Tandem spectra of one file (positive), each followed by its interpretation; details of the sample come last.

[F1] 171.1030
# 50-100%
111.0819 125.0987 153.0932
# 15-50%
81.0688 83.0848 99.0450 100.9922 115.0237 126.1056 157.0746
Losses from the precursor: H2O to 153.0932, C2H4O2 to 111.0819. Low-mass fragments fit 99.0450 C5H7O2+. Observed at 183 s.

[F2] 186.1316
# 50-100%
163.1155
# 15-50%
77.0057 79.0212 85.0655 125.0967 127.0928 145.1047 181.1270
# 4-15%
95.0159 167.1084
No annotation. Observed at 187 s.

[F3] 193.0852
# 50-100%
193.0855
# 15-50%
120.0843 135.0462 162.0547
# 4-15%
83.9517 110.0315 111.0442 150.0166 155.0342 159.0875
Unassigned. Observed at 178 s.

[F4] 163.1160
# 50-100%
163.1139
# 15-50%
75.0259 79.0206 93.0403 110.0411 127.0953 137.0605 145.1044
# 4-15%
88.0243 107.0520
Losses from the precursor: H2O to 145.1044, 2 H2O to 127.0953. Observed at 182 s.

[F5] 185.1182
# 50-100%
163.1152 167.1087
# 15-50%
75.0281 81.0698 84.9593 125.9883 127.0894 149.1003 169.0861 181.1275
Tentative composition C10H17O3+. Some main peaks are unassigned, so the spectrum may be mixed. Observed at 174 s.

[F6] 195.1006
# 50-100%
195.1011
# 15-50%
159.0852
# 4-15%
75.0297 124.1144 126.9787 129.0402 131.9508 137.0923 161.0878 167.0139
No annotation. Observed at 173 s.

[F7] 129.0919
# 50-100%
83.0856 [C6H11+ (loss of CH2O2)] 129.0917 [C7H13O2+ (precursor)]
# 15-50%
82.0666 111.0800 [C7H11O+ (loss of H2O)]
# 4-15%
78.9975 84.0770 95.0451 103.0764 [C5H11O2+ (loss of C2H2)] 110.9776 112.0449
Ion C7H13O2+, likely [M+H]+ of C7H12O2; structure open. Confidence 0.87. Observed at 182 s.
Chance of each structure for C7H12O2 [M+H]+: 3-Hexenyl formate, CCC=CCCOC=O 0.17 | Cyclohexanecarboxylic acid, O=C(O)C1CCCCC1 0.06 | 3,4-dimethyloxan-2-one, CC1CCOC(=O)C1C 0.05 | other 0.72

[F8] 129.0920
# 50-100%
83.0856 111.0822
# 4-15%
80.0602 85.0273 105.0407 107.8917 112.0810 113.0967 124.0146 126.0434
Composition C7H13O2+; not identified further. This scan alone may not settle the call. Observed at 173 s.

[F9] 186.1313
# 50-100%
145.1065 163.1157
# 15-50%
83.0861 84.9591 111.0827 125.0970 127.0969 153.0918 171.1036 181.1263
Low-mass fragments fit 83.0861 C6H11+. Observed at 183 s.

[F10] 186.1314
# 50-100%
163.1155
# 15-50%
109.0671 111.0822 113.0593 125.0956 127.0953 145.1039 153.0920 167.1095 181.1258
Unknown. Observed at 180 s.

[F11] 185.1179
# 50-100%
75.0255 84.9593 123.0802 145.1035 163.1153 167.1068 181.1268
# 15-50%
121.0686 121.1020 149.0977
Composition C10H17O3+; not identified further. Some main peaks are unassigned, so the spectrum may be mixed. Observed at 179 s.

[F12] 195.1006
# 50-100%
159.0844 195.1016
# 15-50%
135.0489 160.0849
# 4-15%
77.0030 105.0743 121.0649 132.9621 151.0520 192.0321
No annotation. Observed at 172 s.

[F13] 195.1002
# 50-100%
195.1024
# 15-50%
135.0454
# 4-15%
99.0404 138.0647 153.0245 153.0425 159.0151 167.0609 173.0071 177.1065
Unassigned. Observed at 174 s.

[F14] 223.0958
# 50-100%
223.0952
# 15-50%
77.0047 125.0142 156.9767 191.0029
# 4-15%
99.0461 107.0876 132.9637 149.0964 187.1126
Tentative composition C10H16NaO4+. The call may need more than this one scan. Observed at 185 s.

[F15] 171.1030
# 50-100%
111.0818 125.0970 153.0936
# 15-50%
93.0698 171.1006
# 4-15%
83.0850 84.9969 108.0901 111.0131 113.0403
Tentative composition C9H15O3+. Observed at 184 s.

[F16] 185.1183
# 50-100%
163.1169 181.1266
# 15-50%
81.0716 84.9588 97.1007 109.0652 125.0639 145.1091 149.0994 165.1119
Tentative composition C10H17O3+. Some main peaks are unassigned, so the spectrum may be mixed. Observed at 177 s.

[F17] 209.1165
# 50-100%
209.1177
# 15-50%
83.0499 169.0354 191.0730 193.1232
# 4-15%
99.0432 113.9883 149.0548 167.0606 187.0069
Tentative composition C12H17O3+. The call may need more than this one scan. Observed at 177 s.

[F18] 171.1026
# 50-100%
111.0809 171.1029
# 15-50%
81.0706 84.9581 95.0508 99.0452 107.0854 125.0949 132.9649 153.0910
Ion C9H15O3+, likely [M+H]+ of C9H14O3; structure open. Some main peaks are unassigned, so the spectrum may be mixed. Observed at 176 s.

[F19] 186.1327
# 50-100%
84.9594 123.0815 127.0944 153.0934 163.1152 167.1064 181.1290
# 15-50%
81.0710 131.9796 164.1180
Low-mass fragments fit 81.0710 C6H9+. Observed at 175 s.

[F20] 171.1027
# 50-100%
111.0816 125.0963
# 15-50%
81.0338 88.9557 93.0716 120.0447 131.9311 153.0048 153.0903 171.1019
Ion C9H15O3+, likely [M+H]+ of C9H14O3; structure open. Observed at 185 s.

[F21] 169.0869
# 50-100%
109.0655 [C7H9O+ (loss of C2H4O2)] 123.0813 [C8H11O+ (loss of CH2O2)] 127.0746 169.0867 [C9H13O3+ (precursor)]
# 15-50%
81.0705 [C6H9+ (loss of C3H4O3)] 99.0821 111.0435 [C6H7O2+ (loss of C3H6O)] 111.0820 141.0938
# 4-15%
142.0960
Ion C9H13O3+, likely [M+H]+ of C9H12O3; structure open. Confidence 0.82. Observed at 174 s.

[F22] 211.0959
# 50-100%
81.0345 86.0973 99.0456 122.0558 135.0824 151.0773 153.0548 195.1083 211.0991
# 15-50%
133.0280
Low-mass fragments fit 81.0345 C5H5O+. Observed at 170 s.

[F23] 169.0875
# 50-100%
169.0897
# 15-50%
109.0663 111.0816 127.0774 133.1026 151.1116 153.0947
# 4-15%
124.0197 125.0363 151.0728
Losses from the precursor: C2H2O to 127.0774, C2H4O2 to 109.0663. Low-mass fragments fit 111.0816 C7H11O+. Observed at 175 s.

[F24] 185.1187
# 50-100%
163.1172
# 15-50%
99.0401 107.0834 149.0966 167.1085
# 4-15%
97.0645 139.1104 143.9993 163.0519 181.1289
Composition C10H17O3+; not identified further. This scan alone may not settle the call. Some main peaks are unassigned, so the spectrum may be mixed. Observed at 178 s.

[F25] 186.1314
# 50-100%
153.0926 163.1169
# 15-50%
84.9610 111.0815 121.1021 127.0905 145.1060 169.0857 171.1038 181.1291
Not annotated. Observed at 181 s.

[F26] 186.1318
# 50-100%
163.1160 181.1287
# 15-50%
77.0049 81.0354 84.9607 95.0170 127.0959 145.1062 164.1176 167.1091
Unassigned. Observed at 186 s.

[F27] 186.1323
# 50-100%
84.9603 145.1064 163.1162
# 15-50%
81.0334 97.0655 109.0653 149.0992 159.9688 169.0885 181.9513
Not annotated. Observed at 173 s.

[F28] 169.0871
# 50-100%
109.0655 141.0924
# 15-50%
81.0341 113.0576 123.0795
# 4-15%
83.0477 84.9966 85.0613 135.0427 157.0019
Ion C9H13O3+, likely [M+H]+ of C9H12O3; structure open. Observed at 172 s.

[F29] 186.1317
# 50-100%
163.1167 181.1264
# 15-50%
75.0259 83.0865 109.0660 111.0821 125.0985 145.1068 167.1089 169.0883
Low-mass fragments fit 83.0865 C6H11+. Observed at 182 s.

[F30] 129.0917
# 50-100%
83.0854 [C6H11+ (loss of CH2O2)] 111.0818
# 15-50%
129.0922 [C7H13O2+ (precursor)]
# 4-15%
87.0830
# 0-4%
83.0497 84.0534 84.0811 86.0580 108.0099 127.0528
Ion C7H13O2+, likely [M+H]+ of C7H12O2; structure open. This scan alone may not settle the call. Confidence 0.85. Observed at 181 s.
Chance of each structure for C7H12O2 [M+H]+: 5-propyloxolan-2-one, CCCC1CCC(=O)O1 0.15 | CC1CCC(=O)OC1C 0.05 | 3-Methyl-2-hexenoic acid, CCCC(C)=CC(=O)O 0.03 | other 0.77

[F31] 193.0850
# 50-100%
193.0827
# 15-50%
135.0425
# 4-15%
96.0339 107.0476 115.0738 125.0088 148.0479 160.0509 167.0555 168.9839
Tentative composition C9H14NaO3+. Another ion of the same compound would help confirm this. Observed at 180 s.

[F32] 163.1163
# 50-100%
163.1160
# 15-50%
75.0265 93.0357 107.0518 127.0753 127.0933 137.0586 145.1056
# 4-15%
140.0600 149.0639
Losses from the precursor: H2O to 145.1056. Observed at 183 s.

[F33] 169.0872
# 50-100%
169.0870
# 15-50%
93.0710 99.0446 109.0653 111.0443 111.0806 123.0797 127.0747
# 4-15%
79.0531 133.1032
Tentative composition C9H13O3+. Observed at 176 s.

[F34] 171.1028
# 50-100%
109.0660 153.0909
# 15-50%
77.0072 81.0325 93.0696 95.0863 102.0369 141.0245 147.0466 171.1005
Tentative composition C9H15O3+. Observed at 170 s.

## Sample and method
Acquired on: maXis
Sample metadata: run type: blank
Project: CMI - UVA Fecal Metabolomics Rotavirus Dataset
